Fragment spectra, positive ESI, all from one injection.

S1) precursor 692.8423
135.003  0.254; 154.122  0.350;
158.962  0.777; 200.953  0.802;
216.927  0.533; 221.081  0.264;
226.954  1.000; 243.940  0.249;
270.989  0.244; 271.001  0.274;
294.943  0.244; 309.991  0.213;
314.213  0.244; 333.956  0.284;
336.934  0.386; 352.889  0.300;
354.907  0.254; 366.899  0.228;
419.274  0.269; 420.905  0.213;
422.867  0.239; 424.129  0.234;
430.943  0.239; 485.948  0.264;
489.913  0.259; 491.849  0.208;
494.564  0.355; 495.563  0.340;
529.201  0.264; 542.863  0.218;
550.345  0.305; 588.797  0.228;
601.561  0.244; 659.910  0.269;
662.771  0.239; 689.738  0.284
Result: Reads as inorganic or metal-containing ion. (p = 0.65). It comes off at 657 s.

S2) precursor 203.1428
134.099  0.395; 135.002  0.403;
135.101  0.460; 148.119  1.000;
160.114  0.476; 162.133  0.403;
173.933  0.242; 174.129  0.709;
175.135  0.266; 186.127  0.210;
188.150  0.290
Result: No annotation. It comes off at 653 s.

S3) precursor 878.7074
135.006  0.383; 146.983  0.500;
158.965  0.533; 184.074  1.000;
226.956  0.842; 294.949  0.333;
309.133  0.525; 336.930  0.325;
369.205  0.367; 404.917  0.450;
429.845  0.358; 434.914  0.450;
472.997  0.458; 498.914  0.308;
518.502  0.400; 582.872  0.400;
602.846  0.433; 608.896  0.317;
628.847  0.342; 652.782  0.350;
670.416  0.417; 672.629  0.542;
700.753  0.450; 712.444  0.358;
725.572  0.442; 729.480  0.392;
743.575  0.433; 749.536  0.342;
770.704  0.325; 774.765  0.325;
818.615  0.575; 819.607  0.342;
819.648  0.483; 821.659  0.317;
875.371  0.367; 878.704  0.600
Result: A weak lead: PC O-44:5, C52H96NO7P, [M+H]+. Some main peaks are unassigned, so the spectrum may be mixed. It comes off at 554 s.

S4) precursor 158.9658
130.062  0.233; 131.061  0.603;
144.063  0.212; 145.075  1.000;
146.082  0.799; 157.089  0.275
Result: Unassigned. It comes off at 650 s.

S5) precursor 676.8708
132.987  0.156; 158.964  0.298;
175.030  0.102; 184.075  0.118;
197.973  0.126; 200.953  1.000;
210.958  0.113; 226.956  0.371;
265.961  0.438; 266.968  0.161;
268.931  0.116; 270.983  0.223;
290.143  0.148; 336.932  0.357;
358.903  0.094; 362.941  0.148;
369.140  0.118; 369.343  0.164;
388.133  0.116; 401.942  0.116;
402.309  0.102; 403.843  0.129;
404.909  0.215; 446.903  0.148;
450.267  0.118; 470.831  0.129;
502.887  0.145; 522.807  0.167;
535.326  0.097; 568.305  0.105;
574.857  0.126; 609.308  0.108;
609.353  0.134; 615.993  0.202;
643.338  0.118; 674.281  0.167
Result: Reads as inorganic or metal-containing ion. (p = 0.65). It comes off at 641 s.

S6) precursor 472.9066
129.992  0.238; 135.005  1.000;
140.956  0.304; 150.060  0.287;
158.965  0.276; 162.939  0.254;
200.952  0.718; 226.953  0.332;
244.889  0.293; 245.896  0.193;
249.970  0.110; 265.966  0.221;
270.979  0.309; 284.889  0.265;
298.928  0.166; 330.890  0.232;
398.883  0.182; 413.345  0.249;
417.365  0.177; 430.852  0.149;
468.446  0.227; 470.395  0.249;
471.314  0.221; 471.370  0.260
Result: Reads as inorganic or metal-containing ion. (p = 0.65). It comes off at 628 s.

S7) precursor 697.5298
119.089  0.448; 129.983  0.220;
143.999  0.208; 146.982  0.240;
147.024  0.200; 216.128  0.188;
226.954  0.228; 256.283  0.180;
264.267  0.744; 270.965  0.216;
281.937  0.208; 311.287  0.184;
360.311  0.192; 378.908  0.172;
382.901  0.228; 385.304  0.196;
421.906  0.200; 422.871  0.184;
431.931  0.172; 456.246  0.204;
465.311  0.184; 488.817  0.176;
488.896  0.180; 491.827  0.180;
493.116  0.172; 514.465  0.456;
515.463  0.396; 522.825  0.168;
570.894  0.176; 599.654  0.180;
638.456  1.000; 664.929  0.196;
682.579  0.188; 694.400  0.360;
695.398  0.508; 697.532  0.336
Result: Tentative composition C37H75N2NaO6P+. It comes off at 590 s.

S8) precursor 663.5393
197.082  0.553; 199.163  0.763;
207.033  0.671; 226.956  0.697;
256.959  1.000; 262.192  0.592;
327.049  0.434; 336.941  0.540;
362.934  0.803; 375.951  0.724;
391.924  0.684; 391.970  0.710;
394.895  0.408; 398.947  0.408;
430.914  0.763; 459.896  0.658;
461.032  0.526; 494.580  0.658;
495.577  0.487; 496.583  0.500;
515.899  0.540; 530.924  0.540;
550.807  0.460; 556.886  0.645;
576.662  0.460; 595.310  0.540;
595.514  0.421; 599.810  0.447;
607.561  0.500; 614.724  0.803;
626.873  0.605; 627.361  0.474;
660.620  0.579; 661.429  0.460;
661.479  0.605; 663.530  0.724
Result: Reads as inorganic or metal-containing ion. (p = 0.65). It comes off at 653 s.

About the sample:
Sample origin: Homo sapiens
Acquired on: maXis
Preparation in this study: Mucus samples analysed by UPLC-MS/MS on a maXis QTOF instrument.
Sample: material: lung mucus (sputum)
Dataset: CF sinusitis samples
